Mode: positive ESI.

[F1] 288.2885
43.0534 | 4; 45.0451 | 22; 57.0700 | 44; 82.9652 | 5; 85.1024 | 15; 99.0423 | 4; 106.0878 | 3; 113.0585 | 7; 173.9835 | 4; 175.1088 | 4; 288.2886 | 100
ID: Best ion formula, uncertain: C17H38NO2+.

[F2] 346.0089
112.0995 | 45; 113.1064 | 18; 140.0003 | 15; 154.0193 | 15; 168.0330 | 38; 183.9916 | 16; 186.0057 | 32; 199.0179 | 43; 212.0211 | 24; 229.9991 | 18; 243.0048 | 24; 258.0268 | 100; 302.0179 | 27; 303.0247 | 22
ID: Mass differences fit CO2 to 302.0179. Low-mass fragments fit 113.1064 C6H13N2+.

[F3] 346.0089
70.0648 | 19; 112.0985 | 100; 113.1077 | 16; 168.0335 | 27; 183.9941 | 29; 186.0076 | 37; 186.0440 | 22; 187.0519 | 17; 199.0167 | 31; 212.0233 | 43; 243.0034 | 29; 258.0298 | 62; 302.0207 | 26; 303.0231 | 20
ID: Mass differences fit CO2 to 302.0207. Low-mass fragments fit 113.1077 C6H13N2+, 70.0648 C4H8N+. Possible markers: 70.0648 (proline immonium).

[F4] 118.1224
44.0503 | 21 "C2H6N+ (C4H10O lost)"; 45.0340 | 7 "C2H5O+ (C4H11N lost)"; 46.0651 | 6 "C2H8N+ (C4H8O lost)"; 58.0655 | 88 "C3H8N+ (C3H8O lost)"; 59.0733 | 100; 72.0812 | 16 "C4H10N+ (C2H6O lost)"; 100.1114 | 15 "C6H14N+ (H2O lost)"; 118.1217 | 5 "precursor"
ID: [M+H]+ of C6H15NO, probably N,N-Diethylethanolamine, CCN(CC)CCO. Class: Organonitrogen compounds. Confidence 0.80.
Candidates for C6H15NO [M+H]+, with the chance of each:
  N,N-Diethylethanolamine, CCN(CC)CCO: 0.80
  not listed: 0.20

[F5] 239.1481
45.0343 | 100 "C2H5O+"; 73.0382 | 8; 89.0593 | 68 "C4H9O2+"; 99.0437 | 5 "C5H7O2+"; 133.0871 | 14
ID: [M+H]+ of C10H22O6; best candidate, uncertain: pentaethylene glycol, OCCOCCOCCOCCOCCO. Class: Organooxygen compounds. Confidence 0.66.
Candidates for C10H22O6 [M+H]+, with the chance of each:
  pentaethylene glycol, OCCOCCOCCOCCOCCO: 0.66
  not listed: 0.34

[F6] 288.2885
43.0542 | 16 "C3H7+"; 44.0485 | 8 "C2H6N+"; 45.0437 | 13; 57.0700 | 29 "C4H9+"; 71.0848 | 6 "C5H11+"; 88.0771 | 11; 106.0855 | 33 "C4H12NO2+"; 156.1120 | 12; 166.8786 | 14; 170.0962 | 16; 183.1724 | 9; 220.1172 | 12; 288.2876 | 100 "precursor"
ID: Ion formula C17H38NO2+; adduct and structure open. Confidence 0.94.
Candidates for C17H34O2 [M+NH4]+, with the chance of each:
  Methyl hexadecanoate, CCCCCCCCCCCCCCCC(=O)OC: 0.29
  FA 17:0, CCCCCCCCCCCCCCCCC(=O)O: 0.07
  not listed: 0.64

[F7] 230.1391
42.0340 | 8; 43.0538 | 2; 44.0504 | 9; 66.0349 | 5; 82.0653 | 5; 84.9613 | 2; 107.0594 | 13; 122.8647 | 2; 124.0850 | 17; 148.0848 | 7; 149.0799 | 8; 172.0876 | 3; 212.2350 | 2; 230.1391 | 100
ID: Best ion formula, uncertain: C12H16N5+. The call may need more than this one scan.

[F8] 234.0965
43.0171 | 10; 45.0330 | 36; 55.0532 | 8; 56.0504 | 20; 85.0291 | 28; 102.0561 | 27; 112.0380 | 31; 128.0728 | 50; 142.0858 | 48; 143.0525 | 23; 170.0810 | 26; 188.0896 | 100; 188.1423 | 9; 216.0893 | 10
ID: Ion formula C9H16NO6+; adduct and structure open. A better scan would help confirm this.

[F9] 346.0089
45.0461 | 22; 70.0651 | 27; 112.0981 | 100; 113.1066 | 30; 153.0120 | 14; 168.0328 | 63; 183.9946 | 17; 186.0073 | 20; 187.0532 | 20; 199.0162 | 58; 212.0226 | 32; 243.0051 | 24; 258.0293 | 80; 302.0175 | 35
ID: Low-mass fragments fit 113.1066 C6H13N2+, 70.0651 C4H8N+. Possible markers: 70.0651 (proline immonium).

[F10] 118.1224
44.0502 | 25 "C2H6N+ (C4H10O lost)"; 45.0346 | 7; 58.0656 | 73 "C3H8N+ (C3H8O lost)"; 59.0735 | 100; 72.0806 | 10 "C4H10N+ (C2H6O lost)"; 100.1112 | 14 "C6H14N+ (H2O lost)"; 118.1216 | 7 "precursor"
ID: [M+H]+ of C6H15NO, probably N,N-Diethylethanolamine, CCN(CC)CCO. Class: Organonitrogen compounds. Confidence 0.80.
Candidates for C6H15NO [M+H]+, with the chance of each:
  N,N-Diethylethanolamine, CCN(CC)CCO: 0.80
  not listed: 0.20

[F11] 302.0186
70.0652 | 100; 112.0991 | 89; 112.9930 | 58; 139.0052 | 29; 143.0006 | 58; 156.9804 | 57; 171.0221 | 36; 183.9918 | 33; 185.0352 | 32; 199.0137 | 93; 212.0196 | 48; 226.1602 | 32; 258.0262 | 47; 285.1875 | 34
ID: Low-mass fragments fit 70.0652 C4H8N+. Possible markers: 70.0652 (proline immonium).

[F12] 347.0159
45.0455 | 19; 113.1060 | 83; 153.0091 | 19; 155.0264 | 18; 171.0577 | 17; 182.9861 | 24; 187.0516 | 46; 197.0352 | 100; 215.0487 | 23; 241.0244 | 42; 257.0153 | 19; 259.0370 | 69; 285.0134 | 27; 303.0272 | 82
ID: Mass differences fit CO2 to 303.0272. Low-mass fragments fit 113.1060 C6H13N2+. Formula candidates: C9H14N2NaO7P2+ (score 0.08, explains 89%).

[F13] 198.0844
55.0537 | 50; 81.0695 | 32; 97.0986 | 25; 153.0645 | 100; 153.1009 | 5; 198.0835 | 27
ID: Best ion formula, uncertain: C6H13N3NaO3+. The call may need more than this one scan.

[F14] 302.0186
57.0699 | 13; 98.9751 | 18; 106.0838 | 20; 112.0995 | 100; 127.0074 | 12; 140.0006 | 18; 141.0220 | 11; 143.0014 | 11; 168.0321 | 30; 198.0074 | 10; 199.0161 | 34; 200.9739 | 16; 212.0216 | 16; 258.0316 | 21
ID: Low-mass fragments fit 57.0699 C4H9+.

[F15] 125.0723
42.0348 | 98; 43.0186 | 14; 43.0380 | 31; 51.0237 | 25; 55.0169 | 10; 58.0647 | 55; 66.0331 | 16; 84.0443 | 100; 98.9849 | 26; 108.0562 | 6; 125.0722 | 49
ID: Low-mass fragments fit 84.0443 C4H6NO+, 58.0647 C3H8N+, 51.0237 C4H3+, 43.0186 C2H3O+, 42.0348 C2H4N+. Possible markers: 84.0443 (glutamate or glutamine fragment).

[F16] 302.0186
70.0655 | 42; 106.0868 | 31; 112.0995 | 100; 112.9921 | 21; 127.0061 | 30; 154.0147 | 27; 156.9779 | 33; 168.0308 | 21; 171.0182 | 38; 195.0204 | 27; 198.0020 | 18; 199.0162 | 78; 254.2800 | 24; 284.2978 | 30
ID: Low-mass fragments fit 70.0655 C4H8N+. Possible markers: 70.0655 (proline immonium).

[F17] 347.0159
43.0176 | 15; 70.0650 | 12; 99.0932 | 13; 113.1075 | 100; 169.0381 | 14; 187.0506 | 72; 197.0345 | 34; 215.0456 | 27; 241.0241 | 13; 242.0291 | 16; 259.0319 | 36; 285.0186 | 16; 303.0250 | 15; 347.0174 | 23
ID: Mass differences fit CO2 to 303.0250. Low-mass fragments fit 113.1075 C6H13N2+, 70.0650 C4H8N+, 43.0176 C2H3O+.

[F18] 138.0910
41.0392 | 35 "C3H5+ (C5H7NO lost)"; 43.0193 | 2; 79.0531 | 8 "C6H7+ (C2H5NO lost)"; 80.0478 | 8; 81.0565 | 6; 82.0643 | 2 "C5H8N+ (C3H4O lost)"; 93.0711 | 2; 95.0734 | 14; 96.0816 | 16 "C6H10N+ (C2H2O lost)"; 110.0961 | 3 "C7H12N+ (CO lost)"; 121.0889 | 45 "C8H11N+•"; 136.0730 | 3; 138.0918 | 100 "precursor"
ID: Likely formula C8H11NO ([M+H]+, ion C8H12NO+). Confidence 0.71.
Candidates, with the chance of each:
  2,4,6-Trimethylpyridine 1-oxide, Cc1cc(C)[n+]([O-])c(C)c1 as [M+H]+: 0.25
  1-hydroxy-2,4,5-trimethylpyridin-1-ium, Cc1cc(C)[n+](O)cc1C as [M]+: 0.13
  1-hydroxy-2,3,6-trimethylpyridin-1-ium, Cc1ccc(C)[n+](O)c1C as [M]+: 0.09
  1-hydroxy-2,3,4-trimethylpyridin-1-ium, Cc1cc[n+](O)c(C)c1C as [M]+: 0.07
  2,3,5-trimethyl-1-oxidopyridin-1-ium, Cc1cc(C)c(C)[n+]([O-])c1 as [M+H]+: 0.04
  not listed: 0.42

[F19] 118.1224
44.0500 | 17 "C2H6N+ (C4H10O lost)"; 45.0338 | 9 "C2H5O+ (C4H11N lost)"; 58.0655 | 83 "C3H8N+ (C3H8O lost)"; 59.0735 | 100; 72.0809 | 12 "C4H10N+ (C2H6O lost)"; 118.1218 | 8 "precursor"
ID: [M+H]+ of C6H15NO, probably N,N-Diethylethanolamine, CCN(CC)CCO. Class: Organonitrogen compounds. Confidence 0.80.
Candidates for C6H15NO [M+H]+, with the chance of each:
  N,N-Diethylethanolamine, CCN(CC)CCO: 0.80
  not listed: 0.20

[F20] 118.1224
44.0499 | 15 "C2H6N+ (C4H10O lost)"; 45.0340 | 8 "C2H5O+ (C4H11N lost)"; 58.0655 | 58 "C3H8N+ (C3H8O lost)"; 59.0734 | 100; 72.0811 | 14 "C4H10N+ (C2H6O lost)"; 74.0967 | 4 "C4H12N+ (C2H4O lost)"; 100.1115 | 12 "C6H14N+ (H2O lost)"; 118.1213 | 6 "precursor"
ID: [M+H]+ of C6H15NO, probably N,N-Diethylethanolamine, CCN(CC)CCO. Class: Organonitrogen compounds. Confidence 0.80.
Candidates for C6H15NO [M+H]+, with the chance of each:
  N,N-Diethylethanolamine, CCN(CC)CCO: 0.80
  not listed: 0.20

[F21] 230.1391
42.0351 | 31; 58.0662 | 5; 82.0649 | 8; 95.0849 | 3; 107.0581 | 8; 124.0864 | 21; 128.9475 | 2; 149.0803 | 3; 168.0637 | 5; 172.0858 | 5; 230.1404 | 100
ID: Best ion formula, uncertain: C12H16N5+. The call may need more than this one scan.

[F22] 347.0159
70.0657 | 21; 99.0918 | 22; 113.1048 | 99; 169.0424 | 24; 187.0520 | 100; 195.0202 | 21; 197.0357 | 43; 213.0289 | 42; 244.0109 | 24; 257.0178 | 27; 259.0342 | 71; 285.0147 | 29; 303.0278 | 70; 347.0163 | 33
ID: Mass differences fit CO2 to 303.0278. Low-mass fragments fit 99.0918 C5H11N2+, 70.0657 C4H8N+. Possible markers: 70.0657 (proline immonium).

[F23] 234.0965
45.0340 | 26 "C2H5O+"; 56.0512 | 25; 58.0640 | 31 "C3H8N+"; 73.0266 | 62; 86.0591 | 63 "C4H8NO+"; 90.0546 | 30 "C3H8NO2+"; 97.0293 | 100 "C5H5O2+"; 115.0601 | 34; 121.0870 | 29; 128.0678 | 23; 143.0554 | 31; 168.0635 | 30; 186.1802 | 22; 188.0918 | 30 "C8H14NO4+ (CH2O2 lost)"
ID: Likely formula C9H15NO6 ([M+H]+, ion C9H16NO6+). Confidence 0.71.
Candidates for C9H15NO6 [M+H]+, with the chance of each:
  3-[bis(2-carboxyethyl)amino]propanoic acid, O=C(O)CCN(CCC(=O)O)CCC(=O)O: 0.15
  not listed: 0.85

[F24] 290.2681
58.0658 | 22 "C3H8N+"; 74.0603 | 40 "C3H8NO+"; 86.0595 | 12 "C4H8NO+"; 88.0756 | 25 "C4H10NO+"; 118.0857 | 15 "C5H12NO2+"; 122.0796 | 25; 158.0165 | 11; 165.1158 | 8; 228.2351 | 10; 242.2482 | 98 "C15H32NO+ (CH4O2 lost)"; 290.2703 | 100 "precursor"
ID: Likely formula C16H35NO3 ([M+H]+, ion C16H36NO3+). Class: Organonitrogen compounds. Confidence 0.87.
Candidates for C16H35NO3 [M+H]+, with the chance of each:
  N,N-bis(2-hydroxyethyl)dodecan-1-amine oxide, CCCCCCCCCCCC[N+]([O-])(CCO)CCO: 0.49
  not listed: 0.51

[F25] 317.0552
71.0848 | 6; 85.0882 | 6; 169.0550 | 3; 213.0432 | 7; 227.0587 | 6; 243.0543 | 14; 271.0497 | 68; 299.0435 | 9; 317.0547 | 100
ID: Mass differences fit H2O to 299.0435, CH2O2 to 271.0497, C2H2O3 to 243.0543. Low-mass fragments fit 71.0848 C5H11+. Formula candidates: C12H15Cl2N4O2+ (score 0.22, explains 87%); C10H13N4O6S+ (score 0.16, explains 90%).

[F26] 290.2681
41.0384 | 6 "C3H5+"; 56.0495 | 5 "C3H6N+"; 58.0654 | 19 "C3H8N+"; 71.0852 | 13 "C5H11+"; 74.0582 | 3; 82.9429 | 7; 84.9618 | 12; 122.0792 | 5; 190.0973 | 6; 242.2481 | 36 "C15H32NO+ (CH4O2 lost)"; 243.2506 | 3; 254.2440 | 5; 290.2687 | 100 "precursor"
ID: Likely formula C16H35NO3 ([M+H]+, ion C16H36NO3+). Confidence 0.83.
Candidates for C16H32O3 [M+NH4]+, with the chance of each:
  hydroxyhexadecanoate, CCCCCCCCCCCCCCC(O)C(=O)O: 0.13
  16-hydroxypalmitic acid, O=C(O)CCCCCCCCCCCCCCCO: 0.05
  not listed: 0.82

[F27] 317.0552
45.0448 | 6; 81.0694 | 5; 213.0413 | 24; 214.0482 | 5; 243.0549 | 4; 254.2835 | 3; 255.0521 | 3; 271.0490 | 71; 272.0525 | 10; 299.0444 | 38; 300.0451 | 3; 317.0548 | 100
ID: Mass differences fit H2O to 299.0444, CH2O2 to 271.0490. Low-mass fragments fit 81.0694 C6H9+. Formula candidates: C10H13N4O6S+ (score 0.18, explains 78%).

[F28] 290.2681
57.0693 | 6 "C4H9+"; 58.0666 | 27; 60.0457 | 13; 74.0608 | 21 "C3H8NO+"; 93.0700 | 5 "C7H9+"; 114.9855 | 10; 116.0721 | 10; 118.0861 | 13 "C5H12NO2+"; 122.0841 | 9; 125.9872 | 7; 209.1117 | 6; 242.2474 | 46 "C15H32NO+ (CH4O2 lost)"; 273.1115 | 5; 290.2697 | 100 "precursor"
ID: Likely formula C16H35NO3 ([M+H]+, ion C16H36NO3+). Confidence 0.86.

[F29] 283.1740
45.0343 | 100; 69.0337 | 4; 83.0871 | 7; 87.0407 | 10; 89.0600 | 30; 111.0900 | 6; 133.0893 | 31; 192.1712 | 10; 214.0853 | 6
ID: Low-mass fragments fit 89.0600 C4H9O2+, 45.0343 C2H5O+. Possible markers: 89.0600 (polyethylene glycol unit).

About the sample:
Organism or sample type: Homo sapiens
Mass spectrometer: 6545 Q-TOF LC/MS
Dataset: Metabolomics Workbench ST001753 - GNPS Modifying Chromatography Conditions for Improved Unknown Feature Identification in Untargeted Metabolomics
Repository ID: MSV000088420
